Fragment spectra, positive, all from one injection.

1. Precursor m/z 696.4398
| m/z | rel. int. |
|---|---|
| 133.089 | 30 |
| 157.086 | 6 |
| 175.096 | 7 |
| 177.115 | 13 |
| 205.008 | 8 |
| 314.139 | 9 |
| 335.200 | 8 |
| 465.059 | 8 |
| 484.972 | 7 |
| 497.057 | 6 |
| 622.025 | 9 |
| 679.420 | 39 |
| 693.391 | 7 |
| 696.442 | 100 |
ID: Tentative composition C30H66NO16+. This scan alone may not settle the call. RT = 3.2 min

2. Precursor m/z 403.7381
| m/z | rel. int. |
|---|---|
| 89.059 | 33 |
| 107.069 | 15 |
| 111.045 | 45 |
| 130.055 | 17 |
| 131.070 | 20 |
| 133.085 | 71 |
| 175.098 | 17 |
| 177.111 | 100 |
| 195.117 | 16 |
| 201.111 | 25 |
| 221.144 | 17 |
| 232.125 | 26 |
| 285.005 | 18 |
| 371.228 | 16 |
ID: Low-mass fragments fit 111.045 C6H7O2+, 107.069 C4H11O3+, 89.059 C4H9O2+. Often a marker: 89.059 (polyethylene glycol unit); isomers are possible. No formula scored well. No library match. RT = 3.3 min

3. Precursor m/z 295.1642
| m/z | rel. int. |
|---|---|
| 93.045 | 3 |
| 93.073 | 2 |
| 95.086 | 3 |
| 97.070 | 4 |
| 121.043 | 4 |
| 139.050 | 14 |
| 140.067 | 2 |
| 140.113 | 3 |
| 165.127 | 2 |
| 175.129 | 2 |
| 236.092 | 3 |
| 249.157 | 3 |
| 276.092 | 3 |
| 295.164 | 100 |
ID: Tentative composition C15H23N2O4+. This scan alone may not settle the call. RT = 3.2 min

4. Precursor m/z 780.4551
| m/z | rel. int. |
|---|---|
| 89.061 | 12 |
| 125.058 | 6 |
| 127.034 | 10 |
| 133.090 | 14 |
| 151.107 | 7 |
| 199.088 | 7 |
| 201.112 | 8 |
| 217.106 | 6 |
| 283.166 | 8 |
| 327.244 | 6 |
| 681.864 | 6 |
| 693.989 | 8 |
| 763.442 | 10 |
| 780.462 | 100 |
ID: Low-mass fragments fit 151.107 C5H15N2O3+. No formula scored well. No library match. RT = 3.3 min

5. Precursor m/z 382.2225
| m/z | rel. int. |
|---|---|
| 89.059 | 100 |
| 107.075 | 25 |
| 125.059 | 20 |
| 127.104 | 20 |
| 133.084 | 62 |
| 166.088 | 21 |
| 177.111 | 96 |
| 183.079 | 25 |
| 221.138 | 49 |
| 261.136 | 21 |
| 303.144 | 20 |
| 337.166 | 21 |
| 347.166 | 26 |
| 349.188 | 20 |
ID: Tentative composition C20H32NO6+. This scan alone may not settle the call. RT = 3.3 min

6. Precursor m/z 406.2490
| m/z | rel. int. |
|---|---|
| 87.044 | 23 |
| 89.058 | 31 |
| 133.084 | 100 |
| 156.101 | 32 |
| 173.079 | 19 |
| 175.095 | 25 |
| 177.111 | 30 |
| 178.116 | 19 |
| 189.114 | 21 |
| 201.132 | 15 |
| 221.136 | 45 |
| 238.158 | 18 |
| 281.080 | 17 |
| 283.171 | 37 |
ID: Low-mass fragments fit 89.058 C4H9O2+, 87.044 C4H7O2+. Often a marker: 89.058 (polyethylene glycol unit); isomers are possible. No formula scored well. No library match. RT = 3.4 min

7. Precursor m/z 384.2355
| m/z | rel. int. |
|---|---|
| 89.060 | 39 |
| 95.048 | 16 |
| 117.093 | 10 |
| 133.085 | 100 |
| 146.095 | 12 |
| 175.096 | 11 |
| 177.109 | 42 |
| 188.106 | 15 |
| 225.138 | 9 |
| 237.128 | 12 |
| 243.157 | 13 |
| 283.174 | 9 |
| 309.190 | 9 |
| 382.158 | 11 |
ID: Tentative composition C20H34NO6+. This scan alone may not settle the call. (p = 0.75). RT = 3.3 min.
Assigned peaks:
  243.157 C13H23O4+
  237.128 C17H17O+
  188.106 C12H14NO+
  175.096 C8H15O4+
  146.095 C10H12N+
  133.085 C6H13O3+
  95.048 C6H7O+
  89.060 C4H9O2+

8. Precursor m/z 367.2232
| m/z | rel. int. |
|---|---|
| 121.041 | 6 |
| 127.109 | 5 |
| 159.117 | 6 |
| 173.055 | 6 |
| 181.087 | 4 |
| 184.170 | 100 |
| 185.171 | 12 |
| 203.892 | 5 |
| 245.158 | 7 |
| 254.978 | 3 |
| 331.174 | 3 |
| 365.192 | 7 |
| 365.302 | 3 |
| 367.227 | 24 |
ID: Low-mass fragments fit 173.055 C6H9N2O4+, 159.117 C12H15+. No formula scored well. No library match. RT = 3.4 min

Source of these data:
Organism or sample type: Homo sapiens
Instrument: maXis
Preparation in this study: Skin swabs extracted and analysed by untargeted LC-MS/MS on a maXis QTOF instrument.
Sample metadata: clinical group: psoriasis; material: skin swab
Data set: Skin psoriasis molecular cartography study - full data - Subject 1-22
